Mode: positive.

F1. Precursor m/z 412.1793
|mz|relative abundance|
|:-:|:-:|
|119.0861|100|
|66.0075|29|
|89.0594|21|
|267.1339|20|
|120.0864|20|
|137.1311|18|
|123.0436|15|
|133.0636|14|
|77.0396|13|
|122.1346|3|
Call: Low-mass fragments fit 119.0861 C9H11+, 89.0594 C4H9O2+. Retention time: 56 s.

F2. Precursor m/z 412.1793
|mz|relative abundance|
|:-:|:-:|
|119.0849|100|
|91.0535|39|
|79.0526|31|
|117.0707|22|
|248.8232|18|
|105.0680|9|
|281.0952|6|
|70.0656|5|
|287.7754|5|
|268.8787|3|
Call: Low-mass fragments fit 119.0849 C9H11+, 117.0707 C9H9+, 91.0535 C7H7+, 70.0656 C4H8N+. Ranked ion formulas (unconfirmed): C14H31NNaO11+ (score 0.27, explains 75%). Retention time: 56 s.

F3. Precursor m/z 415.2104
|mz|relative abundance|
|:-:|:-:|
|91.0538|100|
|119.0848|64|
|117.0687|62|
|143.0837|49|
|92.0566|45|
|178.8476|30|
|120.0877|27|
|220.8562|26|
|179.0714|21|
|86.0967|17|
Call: Low-mass fragments fit 119.0848 C9H11+, 91.0538 C7H7+, 86.0967 C5H12N+. Retention time: 57 s.

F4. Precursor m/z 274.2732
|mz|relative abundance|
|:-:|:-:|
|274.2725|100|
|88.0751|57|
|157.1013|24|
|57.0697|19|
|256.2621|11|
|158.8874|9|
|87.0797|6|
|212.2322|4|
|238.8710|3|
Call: [M+H]+ of C16H35NO2; a weak lead is Lauryldiethanolamine, CCCCCCCCCCCCN(CCO)CCO or something close to it. Estimated probability 0.56. Retention time: 57 s.
Candidates, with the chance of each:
  Lauryldiethanolamine, CCCCCCCCCCCCN(CCO)CCO as [M+H]+, p=0.56
  Palmitic acid, CCCCCCCCCCCCCCCC(=O)O as [M+NH4]+, p=0.10
  not listed, p=0.34
Peaks:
  274.2725 = C16H36NO2+ (precursor)
  256.2621 = C16H34NO+ (loss of H2O)
  88.0751 = C4H10NO+
  87.0797 = C5H11O+
  57.0697 = C4H9+

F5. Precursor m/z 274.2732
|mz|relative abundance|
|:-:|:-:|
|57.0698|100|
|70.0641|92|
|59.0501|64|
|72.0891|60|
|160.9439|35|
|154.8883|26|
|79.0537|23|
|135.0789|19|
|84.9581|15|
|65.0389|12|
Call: Best ion formula, uncertain: C16H36NO2+. Retention time: 57 s.

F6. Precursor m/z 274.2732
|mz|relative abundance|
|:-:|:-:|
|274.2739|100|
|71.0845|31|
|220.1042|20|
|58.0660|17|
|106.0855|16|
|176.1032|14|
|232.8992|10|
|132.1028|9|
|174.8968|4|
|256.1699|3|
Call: Best ion formula, uncertain: C16H36NO2+. Estimated probability 0.60. Retention time: 60 s.
Candidates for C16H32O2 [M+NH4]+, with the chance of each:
  Methyl pentadecanoate, CCCCCCCCCCCCCCC(=O)OC, p=0.13
  not listed, p=0.87
Peaks:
  274.2739 = C16H36NO2+ (precursor)
  132.1028 = C6H14NO2+
  106.0855 = C4H12NO2+
  71.0845 = C5H11+
  58.0660 = C3H8N+

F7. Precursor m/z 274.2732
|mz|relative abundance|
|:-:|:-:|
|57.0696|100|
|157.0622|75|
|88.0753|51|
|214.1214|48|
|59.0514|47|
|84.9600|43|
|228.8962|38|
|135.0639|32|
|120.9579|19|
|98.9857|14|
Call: The ion is C16H36NO2+. Some main peaks are unassigned, so the spectrum may be mixed. Retention time: 60 s.

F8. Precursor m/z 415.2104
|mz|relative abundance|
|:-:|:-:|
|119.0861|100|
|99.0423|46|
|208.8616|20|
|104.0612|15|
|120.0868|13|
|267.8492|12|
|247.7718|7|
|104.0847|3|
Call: Best ion formula, uncertain: C22H32NaO6+. Estimated probability 0.64. Retention time: 61 s.
Peaks:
  119.0861 = C9H11+
  104.0612 = C8H8+•
  99.0423 = C3H8NaO2+

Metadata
Sample origin: Tunicata
MS platform: 6545 Q-TOF LC/MS
Preparation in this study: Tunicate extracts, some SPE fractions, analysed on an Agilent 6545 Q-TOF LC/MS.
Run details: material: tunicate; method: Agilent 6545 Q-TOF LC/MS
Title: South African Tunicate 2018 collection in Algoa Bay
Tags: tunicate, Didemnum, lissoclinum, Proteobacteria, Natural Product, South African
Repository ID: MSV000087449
